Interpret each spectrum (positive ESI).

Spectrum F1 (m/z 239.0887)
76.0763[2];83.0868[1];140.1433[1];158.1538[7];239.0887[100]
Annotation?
The ion is C10H16NaO5+. This ion alone may not settle the call. Observed at 2.6 min.

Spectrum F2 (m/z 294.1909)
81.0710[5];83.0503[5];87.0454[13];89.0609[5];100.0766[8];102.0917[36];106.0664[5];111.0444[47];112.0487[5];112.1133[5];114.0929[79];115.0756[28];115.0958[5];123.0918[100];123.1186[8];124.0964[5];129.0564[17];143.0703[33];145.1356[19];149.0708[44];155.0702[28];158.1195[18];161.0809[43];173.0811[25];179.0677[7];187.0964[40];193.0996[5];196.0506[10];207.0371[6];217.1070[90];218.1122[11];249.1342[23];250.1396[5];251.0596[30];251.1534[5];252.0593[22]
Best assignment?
Tentative composition C13H28NO6+. A better scan would help confirm this. Confidence 0.77. Observed at 2.6 min.
Fragment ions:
- 249.1342 C11H21O6+ (loss of C2H7N)
- 217.1070 C10H17O5+ (loss of C3H11NO)
- 161.0809 C7H13O4+
- 158.1195 C8H16NO2+
- 143.0703 C7H11O3+
- 129.0564 C6H9O3+
- 123.1186 C9H15+
- 115.0756 C6H11O2+
- 111.0444 C6H7O2+
- 89.0609 C4H9O2+
- 87.0454 C4H7O2+
- 83.0503 C5H7O+
- 81.0710 C6H9+

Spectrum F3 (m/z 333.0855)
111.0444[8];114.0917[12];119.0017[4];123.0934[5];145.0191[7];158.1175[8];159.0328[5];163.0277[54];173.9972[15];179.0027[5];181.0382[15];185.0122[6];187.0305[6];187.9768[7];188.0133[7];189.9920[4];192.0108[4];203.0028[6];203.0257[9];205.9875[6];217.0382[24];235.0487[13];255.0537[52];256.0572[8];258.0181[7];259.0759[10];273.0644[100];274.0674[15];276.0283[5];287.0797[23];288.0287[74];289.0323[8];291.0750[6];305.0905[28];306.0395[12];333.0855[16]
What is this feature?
Losses from the precursor: CO to 305.0905, C2H7N to 288.0287, CH2O2 to 287.0797, C2H4O2 to 273.0644. Ranked ion formulas (unconfirmed): C12H18N2O7P+ 0.31. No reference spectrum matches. Observed at 2.7 min.

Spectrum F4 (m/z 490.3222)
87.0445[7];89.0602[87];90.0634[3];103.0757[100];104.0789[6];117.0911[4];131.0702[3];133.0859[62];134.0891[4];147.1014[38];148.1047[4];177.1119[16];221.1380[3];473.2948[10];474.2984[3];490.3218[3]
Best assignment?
Likely COCCOCCOCCOCCOCCOCCOCCOCCOCCOCCO (C21H44O11, [M+NH4]+). Class: Organooxygen compounds. Confidence 0.75. Observed at 2.7 min.
Ranked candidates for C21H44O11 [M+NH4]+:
- COCCOCCOCCOCCOCCOCCOCCOCCOCCOCCO (0.75)
- something else (0.25)
Fragment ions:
- 490.3218 C21H48NO11+ precursor
- 473.2948 C21H45O11+ (loss of NH3)
- 177.1119 C8H17O4+
- 147.1014 C7H15O3+ (piece *CCOCCOCCOC)
- 133.0859 C6H13O3+
- 103.0757 C5H11O2+ (piece *CCOCCOC)
- 89.0602 C4H9O2+
- 87.0445 C4H7O2+

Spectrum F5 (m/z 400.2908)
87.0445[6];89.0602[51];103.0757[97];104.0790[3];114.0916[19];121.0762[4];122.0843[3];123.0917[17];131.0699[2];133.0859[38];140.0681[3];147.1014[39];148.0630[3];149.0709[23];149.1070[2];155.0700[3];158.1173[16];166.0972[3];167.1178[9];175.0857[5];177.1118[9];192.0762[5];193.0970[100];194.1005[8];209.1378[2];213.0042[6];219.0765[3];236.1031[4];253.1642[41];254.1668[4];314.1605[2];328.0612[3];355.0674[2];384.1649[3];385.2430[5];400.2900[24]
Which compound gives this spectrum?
Tentative composition C18H42NO8+. The call may need more than this one scan. Confidence 0.54. Observed at 2.7 min.
Fragment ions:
- 400.2900 C18H42NO8+ precursor
- 253.1642 C11H25O6+
- 177.1118 C8H17O4+
- 158.1173 C8H16NO2+
- 147.1014 C7H15O3+
- 133.0859 C6H13O3+
- 103.0757 C5H11O2+
- 89.0602 C4H9O2+
- 87.0445 C4H7O2+

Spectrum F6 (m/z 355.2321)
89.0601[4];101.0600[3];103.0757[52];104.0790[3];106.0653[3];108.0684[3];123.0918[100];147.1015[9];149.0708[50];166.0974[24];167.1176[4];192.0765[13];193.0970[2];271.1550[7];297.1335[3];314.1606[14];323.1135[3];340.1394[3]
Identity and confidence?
The ion is C16H35O8+. Much of the strong signal is not assigned to this ion. Observed at 2.7 min.

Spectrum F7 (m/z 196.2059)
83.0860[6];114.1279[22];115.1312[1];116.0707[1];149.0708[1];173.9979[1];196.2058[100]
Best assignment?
Likely N,N-Dicyclohexylmethylamine, CN(C1CCCCC1)C1CCCCC1 (C13H25N, [M+H]+). Class: Organonitrogen compounds. Confidence 0.88. Observed at 2.7 min.
Ranked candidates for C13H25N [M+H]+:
- N,N-Dicyclohexylmethylamine, CN(C1CCCCC1)C1CCCCC1 (0.88)
- N-hept-6-enylcyclohexanamine, C=CCCCCCNC1CCCCC1 (0.05)
- something else (0.07)
Fragment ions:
- 196.2058 C13H26N+ precursor
- 114.1279 C7H16N+ (piece *N(C)C1CCCCC1)
- 83.0860 C6H11+ (piece *C1CCCCC1)

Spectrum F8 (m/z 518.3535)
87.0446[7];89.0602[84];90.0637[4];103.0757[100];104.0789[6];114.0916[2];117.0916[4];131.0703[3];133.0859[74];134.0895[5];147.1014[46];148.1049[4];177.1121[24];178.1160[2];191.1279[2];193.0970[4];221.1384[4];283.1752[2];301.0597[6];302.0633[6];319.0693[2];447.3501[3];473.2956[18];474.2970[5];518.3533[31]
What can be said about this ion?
Losses from the precursor: C2H7N to 473.2956. Low-mass fragments fit 89.0602 C4H9O2+, 87.0446 C4H7O2+. Formula: undetermined. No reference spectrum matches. Observed at 2.7 min.

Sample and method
Source: Homo sapiens
Acquired on: Q Exactive
Study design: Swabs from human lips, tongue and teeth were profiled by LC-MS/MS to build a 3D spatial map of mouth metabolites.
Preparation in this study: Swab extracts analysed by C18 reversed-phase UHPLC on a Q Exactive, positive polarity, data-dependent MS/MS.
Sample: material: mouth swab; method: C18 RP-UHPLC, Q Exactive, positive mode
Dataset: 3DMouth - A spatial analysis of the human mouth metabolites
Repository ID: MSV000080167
